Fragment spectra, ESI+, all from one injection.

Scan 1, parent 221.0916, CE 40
m/z 158.0603|1000 <C10H8NO+ (loss of CH5NO2)>, 130.0651|821 <C9H8N+ (loss of C2H5NO3)>, 175.0862|697 <C10H11N2O+ (loss of CH2O2)>, 132.0445|502 <C8H6NO+ (loss of C3H7NO2)>, 176.0703|445 <C10H10NO2+ (loss of CH3NO)>, 90.0549|266 <C3H8NO2+>, 204.0650|239 <C11H10NO3+ (loss of NH3)>, 157.0757|207 <C10H9N2+ (loss of CH2O2 + H2O)>, 221.0922|139 <C11H13N2O3+ (precursor)>, 58.0655|131 <C3H8N+>, 98.0238|63 <C4H4NO2+>, 103.0747|46, 57.0699|46 <C4H9+>, 159.0639|44, 169.1648|39, 118.0866|35, 199.8711|35, 116.0427|35.
Call: [M+H]+ of C11H12N2O3; best candidate, uncertain: Oxindolylalanine, NC(CC1C(=O)Nc2ccccc21)C(=O)O. Confidence 0.61. Observed at 413 s.
Candidates for C11H12N2O3 [M+H]+, with the chance of each: Oxindolylalanine, NC(CC1C(=O)Nc2ccccc21)C(=O)O (0.61); O=C(O)C1CC2c3ccccc3NOC2N1 (0.04); 2-(3-amino-2-oxo-3,4-dihydro-1H-quinolin-4-yl)acetic acid, NC1C(=O)Nc2ccccc2C1CC(=O)O (0.04); O=C(O)C1CC2(O)c3ccccc3NC2N1 (0.03); other (0.28)

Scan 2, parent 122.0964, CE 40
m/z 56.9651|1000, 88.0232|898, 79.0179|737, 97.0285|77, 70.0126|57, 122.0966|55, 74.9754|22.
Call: Best ion formula, uncertain: C8H12N+. This spectrum alone may not be enough to confirm it. Some main peaks are unassigned, so the spectrum may be mixed. The spectrum may be mixed. Observed at 414 s.

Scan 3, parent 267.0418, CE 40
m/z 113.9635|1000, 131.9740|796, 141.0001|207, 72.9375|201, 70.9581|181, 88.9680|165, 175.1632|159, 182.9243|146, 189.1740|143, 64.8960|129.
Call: Likely inorganic or metal-containing ion. Confidence 0.80. Observed at 414 s.

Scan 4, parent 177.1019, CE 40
m/z 160.0755|1000 <C10H10NO+ (loss of NH3)>, 55.9347|804, 91.0543|689 <C7H7+ (loss of C3H6N2O)>, 119.0491|598 <C8H7O+ (loss of C2H6N2)>, 146.9615|388, 153.9560|308, 128.9509|294, 58.0655|278 <C3H8N+>, 72.9372|271, 90.9475|220, 135.9450|110, 114.9716|90, 125.0024|90, 172.9521|82, 118.0862|75, 161.0782|68, 125.9609|68, 97.0078|65.
Call: Likely formula C10H12N2O ([M+H]+, ion C10H13N2O+). Confidence 0.70. The spectrum may be mixed. Observed at 415 s.

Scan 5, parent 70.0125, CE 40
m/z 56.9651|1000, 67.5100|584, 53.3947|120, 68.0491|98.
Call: Likely inorganic or metal-containing ion. A better scan would help confirm this. Confidence 0.78. Observed at 415 s.

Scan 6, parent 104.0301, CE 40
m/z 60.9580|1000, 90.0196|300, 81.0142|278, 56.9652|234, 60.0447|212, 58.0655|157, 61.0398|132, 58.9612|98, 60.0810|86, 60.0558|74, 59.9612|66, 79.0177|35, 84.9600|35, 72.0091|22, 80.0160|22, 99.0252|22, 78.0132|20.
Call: Unassigned. Observed at 416 s.

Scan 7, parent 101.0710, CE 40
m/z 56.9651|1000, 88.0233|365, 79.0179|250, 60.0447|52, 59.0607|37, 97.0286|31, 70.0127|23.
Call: Best ion formula, uncertain: C4H9N2O+. This spectrum alone may not be enough to confirm it. Some main peaks are unassigned, so the spectrum may be mixed. The spectrum may be mixed. Observed at 416 s.

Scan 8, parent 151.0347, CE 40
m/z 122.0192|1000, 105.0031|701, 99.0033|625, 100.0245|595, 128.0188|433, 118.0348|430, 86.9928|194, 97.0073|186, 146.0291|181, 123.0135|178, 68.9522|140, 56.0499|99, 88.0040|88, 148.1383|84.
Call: Likely magnesium adduct ion: MgC5H7N2O2+. Confidence 0.52. Observed at 416 s.

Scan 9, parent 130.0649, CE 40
m/z 130.0651|1000 <C9H8N+ (precursor)>, 103.0539|12 <C8H7+ (loss of HCN)>, 87.0040|9.
Call: Best ion formula, uncertain: C9H8N+. Possibly formed in the source. Confidence 0.80. Observed at 417 s.

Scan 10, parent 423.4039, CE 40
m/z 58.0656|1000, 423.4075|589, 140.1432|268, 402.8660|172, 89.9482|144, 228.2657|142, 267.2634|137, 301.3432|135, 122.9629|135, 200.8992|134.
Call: Tentative formulas, best first: C25H51N4O+ (36% of fragment height). Observed at 418 s.

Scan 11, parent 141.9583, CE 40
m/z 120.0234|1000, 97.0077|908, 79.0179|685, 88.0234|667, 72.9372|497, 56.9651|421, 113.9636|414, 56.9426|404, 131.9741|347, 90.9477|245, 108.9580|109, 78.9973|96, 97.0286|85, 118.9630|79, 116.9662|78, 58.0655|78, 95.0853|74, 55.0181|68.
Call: Likely iron adduct ion: FeC3H4NO2+. A better scan would help confirm this. Confidence 0.93. Observed at 420 s.

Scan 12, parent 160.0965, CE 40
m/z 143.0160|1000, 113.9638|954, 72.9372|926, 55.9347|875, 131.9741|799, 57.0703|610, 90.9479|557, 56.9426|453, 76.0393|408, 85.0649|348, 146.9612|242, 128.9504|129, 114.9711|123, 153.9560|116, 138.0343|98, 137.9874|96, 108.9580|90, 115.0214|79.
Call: Likely formula C7H13NO3 ([M+H]+, ion C7H14NO3+). Some main peaks are unassigned, so the spectrum may be mixed. The spectrum may be mixed. Observed at 421 s.

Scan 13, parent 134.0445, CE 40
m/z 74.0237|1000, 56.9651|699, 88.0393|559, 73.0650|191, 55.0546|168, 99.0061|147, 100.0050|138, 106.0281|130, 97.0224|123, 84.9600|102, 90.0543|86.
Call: [M+H]+ of C4H7NO4, probably Aspartic acid, NC(CC(=O)O)C(=O)O. Observed at 422 s.

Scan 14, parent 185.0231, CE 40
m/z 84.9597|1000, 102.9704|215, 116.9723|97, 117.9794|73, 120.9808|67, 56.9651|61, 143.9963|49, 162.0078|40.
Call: Likely calcium adduct ion: CaC5H9N2O3+. Confidence 0.93. The spectrum may be mixed. Observed at 422 s.

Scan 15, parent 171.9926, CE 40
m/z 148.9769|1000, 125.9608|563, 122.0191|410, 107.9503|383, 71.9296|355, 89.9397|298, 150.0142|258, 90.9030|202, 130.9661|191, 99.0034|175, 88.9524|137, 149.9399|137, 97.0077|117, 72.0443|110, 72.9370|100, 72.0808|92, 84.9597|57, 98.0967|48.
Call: Likely inorganic or metal-containing ion. Confidence 0.80. Observed at 423 s.

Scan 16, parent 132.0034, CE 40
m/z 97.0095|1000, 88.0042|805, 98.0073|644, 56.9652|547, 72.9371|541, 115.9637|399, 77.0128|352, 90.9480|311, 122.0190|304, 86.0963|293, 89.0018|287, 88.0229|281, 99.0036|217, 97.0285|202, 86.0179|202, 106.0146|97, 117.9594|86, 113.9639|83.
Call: Not annotated. The spectrum may be mixed. Observed at 423 s.

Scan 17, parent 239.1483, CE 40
m/z 89.0598|1000 <C4H9O2+ (piece *CCOCCO)>, 133.0862|205 <C6H13O3+ (piece *CCOCCOCCO)>, 239.1488|48 <C10H23O6+ (precursor)>, 84.9596|37, 207.7914|30, 90.0628|29, 142.9114|29, 60.9744|24.
Call: [M+H]+ of C10H22O6, probably pentaethylene glycol, OCCOCCOCCOCCOCCO. Class: Organooxygen compounds. Confidence 0.84. Observed at 424 s.
Candidates for C10H22O6 [M+H]+, with the chance of each: pentaethylene glycol, OCCOCCOCCOCCOCCO (0.84); other (0.16)

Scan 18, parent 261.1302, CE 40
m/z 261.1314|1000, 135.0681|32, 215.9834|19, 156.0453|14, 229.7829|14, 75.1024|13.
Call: Composition C10H22NaO6+; not identified further. Another ion of the same compound would help confirm this. Observed at 424 s.

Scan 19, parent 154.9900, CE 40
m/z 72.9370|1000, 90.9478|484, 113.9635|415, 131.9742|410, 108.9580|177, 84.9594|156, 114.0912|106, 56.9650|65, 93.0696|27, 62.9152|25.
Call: Likely inorganic or metal-containing ion. Confidence 0.80. Observed at 425 s.

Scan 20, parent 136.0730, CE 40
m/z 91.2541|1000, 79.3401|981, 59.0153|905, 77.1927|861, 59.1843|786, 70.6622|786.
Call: Composition C6H11NNaO+; not identified further. Another ion of the same compound would help confirm this. Some main peaks are unassigned, so the spectrum may be mixed. Observed at 425 s.

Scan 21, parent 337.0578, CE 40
m/z 143.0161|1000 <C6H7O2S+>, 85.0288|63 <C4H5O2+>, 161.0258|54 <C6H9O3S+>, 208.8501|46, 51.0734|44, 205.0951|43, 55.0180|43 <C3H3O+>, 326.7039|42, 265.1988|42, 63.0249|35.
Call: Best ion formula, uncertain: C12H17O9S+. Confidence 0.68. Observed at 426 s.

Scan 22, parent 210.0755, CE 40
m/z 107.0493|1000 <C7H7O+ hydroxybenzyl>, 76.0393|188 <C2H6NO2+>, 84.9595|187, 151.0392|159 <C8H7O3+ (loss of C2H5NO)>, 56.9651|69, 86.9556|49, 66.9804|45, 77.1037|42, 60.0808|42, 95.0484|41 <C6H7O+ (piece *c1ccc(O)cc1)>, 74.9520|39, 83.9964|36.
Call: [M+H]+ of C10H11NO4, probably 4-Hydroxyphenylacetylglycine, O=C(O)CNC(=O)Cc1ccc(O)cc1. Class: Carboxylic acids and derivatives. Confidence 0.81. Observed at 426 s.
Candidates for C10H11NO4 [M+H]+, with the chance of each: 4-Hydroxyphenylacetylglycine, O=C(O)CNC(=O)Cc1ccc(O)cc1 (0.81); other (0.19)

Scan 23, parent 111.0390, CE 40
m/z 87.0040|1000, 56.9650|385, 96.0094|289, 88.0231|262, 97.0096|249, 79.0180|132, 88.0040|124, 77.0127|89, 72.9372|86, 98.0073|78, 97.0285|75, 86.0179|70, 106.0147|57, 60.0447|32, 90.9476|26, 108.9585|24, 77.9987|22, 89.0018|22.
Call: Not annotated. The spectrum may be mixed. Observed at 428 s.

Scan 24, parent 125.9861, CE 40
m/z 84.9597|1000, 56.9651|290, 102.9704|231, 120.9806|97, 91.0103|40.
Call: Likely calcium adduct ion: CaC3H4NO2+. Confidence 0.65. Observed at 429 s.

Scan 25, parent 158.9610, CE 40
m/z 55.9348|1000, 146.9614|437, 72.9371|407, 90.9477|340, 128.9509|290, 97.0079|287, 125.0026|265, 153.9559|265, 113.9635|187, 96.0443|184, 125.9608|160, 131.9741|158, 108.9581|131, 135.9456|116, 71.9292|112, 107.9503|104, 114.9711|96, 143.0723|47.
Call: Likely inorganic or metal-containing ion. Confidence 0.80. Observed at 430 s.

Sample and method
Sample origin: Canis lupus familiaris
MS platform: Thermo Q Exactive Orbitrap
Material: serum
This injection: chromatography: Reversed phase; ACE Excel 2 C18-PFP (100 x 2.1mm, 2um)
Title: Canine Diabetes - Preliminary Evaluation of Testing Methods
Repository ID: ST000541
